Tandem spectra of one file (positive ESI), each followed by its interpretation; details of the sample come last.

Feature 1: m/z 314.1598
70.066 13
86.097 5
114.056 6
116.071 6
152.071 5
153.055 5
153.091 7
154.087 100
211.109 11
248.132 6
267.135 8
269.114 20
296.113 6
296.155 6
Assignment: Best ion formula, uncertain: C15H24NO6+. Retention time: 5.7 min.
Assigned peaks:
70.066 C4H8N+
86.097 C5H12N+
114.056 C5H8NO2+
116.071 C5H10NO2+
152.071 C8H10NO2+
153.055 C8H9O3+
153.091 C9H13O2+
154.087 C8H12NO2+

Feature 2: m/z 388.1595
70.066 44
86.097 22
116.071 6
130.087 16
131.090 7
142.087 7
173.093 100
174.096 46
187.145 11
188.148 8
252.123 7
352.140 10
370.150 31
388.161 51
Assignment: Best ion formula, uncertain: C17H26NO9+. This scan alone may not settle the call. Retention time: 5.7 min.

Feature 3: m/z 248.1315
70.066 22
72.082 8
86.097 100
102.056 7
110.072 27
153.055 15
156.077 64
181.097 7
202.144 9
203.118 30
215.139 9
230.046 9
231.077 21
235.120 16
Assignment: Best ion formula, uncertain: C11H22NO3S+. Retention time: 5.7 min.

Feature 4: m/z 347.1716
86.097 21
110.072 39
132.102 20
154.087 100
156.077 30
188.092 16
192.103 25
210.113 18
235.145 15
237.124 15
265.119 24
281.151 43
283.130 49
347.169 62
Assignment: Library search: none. No formula scored well. Fragments with one fitting formula: 156.077 C6H10N3O2+, 154.087 C8H12NO2+, 132.102 C6H14NO2+, 110.072 C5H8N3+, 86.097 C5H12N+. Retention time: 5.6 min.

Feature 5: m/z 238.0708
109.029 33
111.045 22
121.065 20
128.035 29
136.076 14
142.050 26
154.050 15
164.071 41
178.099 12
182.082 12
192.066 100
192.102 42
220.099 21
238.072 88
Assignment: Likely formula C11H11NO5 ([M+H]+, ion C11H12NO5+). Retention time: 5.7 min.
Assigned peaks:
109.029 C6H5O2+
111.045 C6H7O2+
121.065 C8H9O+
128.035 C5H6NO3+
136.076 C8H10NO+
142.050 C6H8NO3+
154.050 C7H8NO3+
164.071 C9H10NO2+
182.082 C9H12NO3+
192.066 C10H10NO3+
238.072 C11H12NO5+ (precursor)

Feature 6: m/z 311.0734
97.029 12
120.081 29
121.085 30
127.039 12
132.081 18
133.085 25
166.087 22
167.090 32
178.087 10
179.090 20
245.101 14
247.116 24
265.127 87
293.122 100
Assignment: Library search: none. No formula scored well. Fragments with one fitting formula: 127.039 C6H7O3+, 97.029 C5H5O2+. Retention time: 5.6 min.

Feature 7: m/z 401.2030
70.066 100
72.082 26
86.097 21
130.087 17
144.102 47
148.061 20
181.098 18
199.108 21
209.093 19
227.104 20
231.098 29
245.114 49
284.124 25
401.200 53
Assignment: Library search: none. Formula candidates: C17H29N4O7+ (87% of fragment height). Top candidate: [M+H]+ of C17H28N4O7. Assuming C17H29N4O7+: main product ions: 245.114 C10H17N2O5+, 231.098 C9H15N2O5+, 227.104 C10H15N2O4+, 209.093 C10H13N2O3+, 199.108 C9H15N2O3+, 181.098 C9H13N2O2+, 148.061 C5H10NO4+, 144.102 C7H14NO2+, 130.087 C6H12NO2+, 86.097 C5H12N+, 72.082 C4H10N+, 70.066 C4H8N+. Retention time: 5.7 min.

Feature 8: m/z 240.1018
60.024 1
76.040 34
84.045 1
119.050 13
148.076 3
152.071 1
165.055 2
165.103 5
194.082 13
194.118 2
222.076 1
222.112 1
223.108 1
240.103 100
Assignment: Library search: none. No formula scored well. Fragments with one fitting formula: 165.103 C9H13N2O+, 76.040 C2H6NO2+. Retention time: 5.6 min.

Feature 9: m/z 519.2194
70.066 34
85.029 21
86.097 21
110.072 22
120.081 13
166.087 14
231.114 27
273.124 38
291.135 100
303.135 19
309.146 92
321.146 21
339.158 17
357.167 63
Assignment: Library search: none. Formula candidates: C23H31N6O8+ (97% of fragment height). Neutral losses: C6H12O6 to 339.158. Fragments with one fitting formula: 120.081 C8H10N+, 110.072 C5H8N3+, 86.097 C5H12N+, 85.029 C4H5O2+, 70.066 C4H8N+. Retention time: 5.6 min.

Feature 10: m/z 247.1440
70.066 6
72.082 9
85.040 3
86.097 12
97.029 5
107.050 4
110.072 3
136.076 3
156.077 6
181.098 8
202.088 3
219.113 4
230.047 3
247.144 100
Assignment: Best ion formula, uncertain: C14H19N2O2+. This ion alone may not settle the call. Retention time: 5.6 min.
Assigned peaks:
70.066 C4H8N+
72.082 C4H10N+
85.040 C3H5N2O+
86.097 C5H12N+
97.029 C5H5O2+
107.050 C7H7O+
136.076 C8H10NO+
181.098 C9H13N2O2+
202.088 C12H12NO2+
219.113 C12H15N2O2+
247.144 C14H19N2O2+ (precursor)

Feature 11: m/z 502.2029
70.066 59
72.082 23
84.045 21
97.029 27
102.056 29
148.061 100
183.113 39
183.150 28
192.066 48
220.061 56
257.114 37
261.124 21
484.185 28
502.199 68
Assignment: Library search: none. Formula candidates: C21H32N3O11+ (95% of fragment height). Fragments with one fitting formula: 102.056 C4H8NO2+, 97.029 C5H5O2+, 84.045 C4H6NO+, 72.082 C4H10N+, 70.066 C4H8N+. Retention time: 5.6 min.

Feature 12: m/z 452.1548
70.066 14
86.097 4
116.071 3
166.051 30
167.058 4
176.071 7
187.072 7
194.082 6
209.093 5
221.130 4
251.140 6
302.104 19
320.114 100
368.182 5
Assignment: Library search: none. No formula scored well. Neutral losses: C5H8O4 to 320.114. Fragments with one fitting formula: 70.066 C4H8N+. Retention time: 5.7 min.

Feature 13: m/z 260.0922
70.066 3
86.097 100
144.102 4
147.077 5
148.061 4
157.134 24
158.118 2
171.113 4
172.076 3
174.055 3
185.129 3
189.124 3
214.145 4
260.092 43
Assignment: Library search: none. Formula candidates: C14H14NO4+ (47% of fragment height). Top candidate: [M+H]+ of C14H13NO4. Fragments with one fitting formula: 86.097 C5H12N+. Retention time: 5.7 min.

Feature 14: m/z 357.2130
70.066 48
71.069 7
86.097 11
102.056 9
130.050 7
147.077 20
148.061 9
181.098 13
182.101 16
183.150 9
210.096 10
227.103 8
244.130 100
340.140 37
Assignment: [M+H]+ of C16H28N4O5; a weak lead is Ile-Pro-Gln, CCC(C)C(N)C(=O)N1CCCC1C(=O)NC(CCC(N)=O)C(=O)O or something close to it. Retention time: 5.6 min.
Assigned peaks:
70.066 C4H8N+
86.097 C5H12N+
102.056 C4H8NO2+
130.050 C5H8NO3+
147.077 C5H11N2O3+
148.061 C5H10NO4+
181.098 C9H13N2O2+
183.150 C10H19N2O+
227.103 C10H15N2O4+
244.130 C10H18N3O4+

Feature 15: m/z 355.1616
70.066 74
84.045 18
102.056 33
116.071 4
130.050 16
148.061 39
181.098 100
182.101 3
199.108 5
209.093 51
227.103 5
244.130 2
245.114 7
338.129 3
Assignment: Likely formula C15H22N4O6 ([M+H]+, ion C15H23N4O6+). Retention time: 5.7 min.
Assigned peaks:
70.066 C4H8N+
84.045 C4H6NO+
102.056 C4H8NO2+
130.050 C5H8NO3+
148.061 C5H10NO4+
181.098 C9H13N2O2+
199.108 C9H15N2O3+
209.093 C10H13N2O3+
227.103 C10H15N2O4+
245.114 C10H17N2O5+
Chance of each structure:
Glu-Pro-Gln, NC(=O)CCC(NC(=O)C1CCCN1C(=O)C(N)CCC(=O)O)C(=O)O as [M+H-H2O]+ (19%)
NC(=O)CCC(NC(=O)C1CCCN1C(=O)C1CCC(=O)N1)C(=O)O as [M+H]+ (in silico) (15%)
other (66%)

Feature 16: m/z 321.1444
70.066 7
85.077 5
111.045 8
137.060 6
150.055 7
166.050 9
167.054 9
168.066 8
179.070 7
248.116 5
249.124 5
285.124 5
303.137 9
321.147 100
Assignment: Best ion formula, uncertain: C16H21N2O5+. Retention time: 5.7 min.
Assigned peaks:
70.066 C4H8N+
85.077 C4H9N2+
111.045 C6H7O2+
137.060 C8H9O2+
150.055 C8H8NO2+
166.050 C8H8NO3+
168.066 C8H10NO3+
248.116 C13H16N2O3+•
249.124 C13H17N2O3+
285.124 C16H17N2O3+
321.147 C16H21N2O5+ (precursor)

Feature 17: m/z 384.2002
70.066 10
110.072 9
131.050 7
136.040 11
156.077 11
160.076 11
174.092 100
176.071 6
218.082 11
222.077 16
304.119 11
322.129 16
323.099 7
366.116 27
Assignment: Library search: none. Formula candidates: C19H30NO7+ (58% of fragment height). Fragments with one fitting formula: 156.077 C6H10N3O2+, 110.072 C5H8N3+, 70.066 C4H8N+. Retention time: 5.6 min.

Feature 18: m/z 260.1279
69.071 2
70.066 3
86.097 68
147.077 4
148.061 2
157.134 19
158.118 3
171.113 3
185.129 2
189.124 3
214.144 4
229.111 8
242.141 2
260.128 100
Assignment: Likely formula C15H17NO3 ([M+H]+, ion C15H18NO3+). Retention time: 5.6 min.
Assigned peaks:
70.066 C4H8N+
86.097 C5H12N+
229.111 C14H15NO2+•
260.128 C15H18NO3+ (precursor)

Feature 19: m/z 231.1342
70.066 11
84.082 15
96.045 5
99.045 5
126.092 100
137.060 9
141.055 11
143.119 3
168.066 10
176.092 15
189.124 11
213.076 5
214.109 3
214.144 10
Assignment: [M+H]+ of C10H18N2O4; a weak lead is N,N'-Diacetyl-lysine, CC(=O)NCCCCC(NC(C)=O)C(=O)O or something close to it. Retention time: 5.6 min.
Assigned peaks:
70.066 C4H8N+
84.082 C5H10N+
96.045 C5H6NO+
99.045 C5H7O2+
126.092 C7H12NO+
137.060 C8H9O2+
141.055 C7H9O3+
168.066 C8H10NO3+
176.092 C7H14NO4+
189.124 C8H17N2O3+
Chance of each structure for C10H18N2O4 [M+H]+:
N,N'-Diacetyl-lysine, CC(=O)NCCCCC(NC(C)=O)C(=O)O (37%)
other (63%)

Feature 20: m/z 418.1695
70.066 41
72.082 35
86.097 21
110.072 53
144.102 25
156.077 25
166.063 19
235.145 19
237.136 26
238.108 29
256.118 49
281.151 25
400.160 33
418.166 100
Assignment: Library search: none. No formula scored well. Neutral losses: H2O to 400.160, C6H10O5 to 256.118, C6H12O6 to 238.108. Fragments with one fitting formula: 156.077 C6H10N3O2+, 144.102 C7H14NO2+, 110.072 C5H8N3+, 86.097 C5H12N+, 72.082 C4H10N+, 70.066 C4H8N+. Retention time: 5.6 min.

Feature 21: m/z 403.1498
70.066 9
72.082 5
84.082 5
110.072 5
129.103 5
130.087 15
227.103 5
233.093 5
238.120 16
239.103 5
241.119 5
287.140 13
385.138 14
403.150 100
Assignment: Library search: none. No formula scored well. Fragments with one fitting formula: 130.087 C6H12NO2+, 129.103 C6H13N2O+, 110.072 C5H8N3+, 84.082 C5H10N+, 72.082 C4H10N+, 70.066 C4H8N+. Retention time: 5.6 min.

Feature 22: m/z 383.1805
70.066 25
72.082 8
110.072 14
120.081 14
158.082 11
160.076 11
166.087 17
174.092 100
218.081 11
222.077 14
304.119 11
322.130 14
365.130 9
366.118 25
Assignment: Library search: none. Formula candidates: C18H27N2O7+ (77% of fragment height). Fragments with one fitting formula: 158.082 C7H12NO3+, 120.081 C8H10N+, 110.072 C5H8N3+, 72.082 C4H10N+, 70.066 C4H8N+. Retention time: 5.6 min.

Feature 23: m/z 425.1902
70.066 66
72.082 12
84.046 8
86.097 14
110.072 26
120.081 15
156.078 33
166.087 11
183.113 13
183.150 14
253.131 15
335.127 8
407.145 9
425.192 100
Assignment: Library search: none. No formula scored well. Fragments with one fitting formula: 166.087 C9H12NO2+, 156.078 C6H10N3O2+, 120.081 C8H10N+, 110.072 C5H8N3+, 86.097 C5H12N+, 72.082 C4H10N+, 70.066 C4H8N+. Retention time: 5.6 min.

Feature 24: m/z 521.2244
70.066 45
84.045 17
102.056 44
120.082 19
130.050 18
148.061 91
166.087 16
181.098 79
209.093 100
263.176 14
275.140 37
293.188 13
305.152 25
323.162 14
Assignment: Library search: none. No formula scored well. Fragments with one fitting formula: 130.050 C5H8NO3+, 120.082 C8H10N+, 102.056 C4H8NO2+, 84.045 C4H6NO+, 70.066 C4H8N+. Retention time: 5.6 min.

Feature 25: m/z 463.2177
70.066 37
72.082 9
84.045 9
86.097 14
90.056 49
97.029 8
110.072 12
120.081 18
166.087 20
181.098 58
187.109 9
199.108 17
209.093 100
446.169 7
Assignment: Likely formula C22H30N4O7 ([M+H]+, ion C22H31N4O7+). Retention time: 5.6 min.
Assigned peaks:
70.066 C4H8N+
72.082 C4H10N+
84.045 C4H6NO+
86.097 C5H12N+
90.056 C3H8NO2+
97.029 C5H5O2+
110.072 C5H8N3+
120.081 C8H10N+
166.087 C9H12NO2+
181.098 C9H13N2O2+
187.109 C8H15N2O3+
199.108 C9H15N2O3+
209.093 C10H13N2O3+

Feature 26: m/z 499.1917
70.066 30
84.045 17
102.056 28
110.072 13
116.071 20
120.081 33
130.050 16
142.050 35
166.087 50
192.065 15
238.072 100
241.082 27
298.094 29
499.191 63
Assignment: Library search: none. No formula scored well. Fragments with one fitting formula: 166.087 C9H12NO2+, 142.050 C6H8NO3+, 130.050 C5H8NO3+, 120.081 C8H10N+, 116.071 C5H10NO2+, 110.072 C5H8N3+, 102.056 C4H8NO2+, 84.045 C4H6NO+, 70.066 C4H8N+. Retention time: 5.6 min.

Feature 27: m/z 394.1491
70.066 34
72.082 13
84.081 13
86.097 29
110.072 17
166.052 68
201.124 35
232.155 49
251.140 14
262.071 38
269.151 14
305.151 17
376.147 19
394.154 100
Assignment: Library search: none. No formula scored well. Fragments with one fitting formula: 110.072 C5H8N3+, 86.097 C5H12N+, 84.081 C5H10N+, 72.082 C4H10N+, 70.066 C4H8N+. Retention time: 5.7 min.

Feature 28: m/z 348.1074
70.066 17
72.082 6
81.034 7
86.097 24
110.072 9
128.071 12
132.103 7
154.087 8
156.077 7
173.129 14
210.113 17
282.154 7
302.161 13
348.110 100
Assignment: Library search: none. No formula scored well. Fragments with one fitting formula: 173.129 C8H17N2O2+, 156.077 C6H10N3O2+, 154.087 C8H12NO2+, 132.103 C6H14NO2+, 128.071 C6H10NO2+, 110.072 C5H8N3+, 86.097 C5H12N+, 81.034 C5H5O+, 72.082 C4H10N+, 70.066 C4H8N+. Retention time: 5.7 min.

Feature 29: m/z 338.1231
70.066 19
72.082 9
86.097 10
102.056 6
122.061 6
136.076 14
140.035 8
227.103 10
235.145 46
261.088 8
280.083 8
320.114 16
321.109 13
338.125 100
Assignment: Composition C16H20NO7+; not identified further. This ion alone may not settle the call. Retention time: 5.6 min.
Assigned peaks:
70.066 C4H8N+
72.082 C4H10N+
86.097 C5H12N+
102.056 C4H8NO2+
122.061 C7H8NO+
136.076 C8H10NO+
140.035 C6H6NO3+
280.083 C13H14NO6+
320.114 C16H18NO6+
338.125 C16H20NO7+ (precursor)

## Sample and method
Source given for the study: cereal vinegar sediment (food)
MS platform: Q Exactive HF-X
Study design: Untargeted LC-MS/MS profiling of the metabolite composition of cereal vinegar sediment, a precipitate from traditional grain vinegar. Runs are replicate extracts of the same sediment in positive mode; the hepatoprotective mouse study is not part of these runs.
Method: positive mode, HSS T3, Q Exactive HF-X
Material: cereal vinegar sediment
Extract: 80% methanol
Data set: LC-MS raw data for cereal vinegar sediments
Tags: cereal vinegar sediment, LC-MS
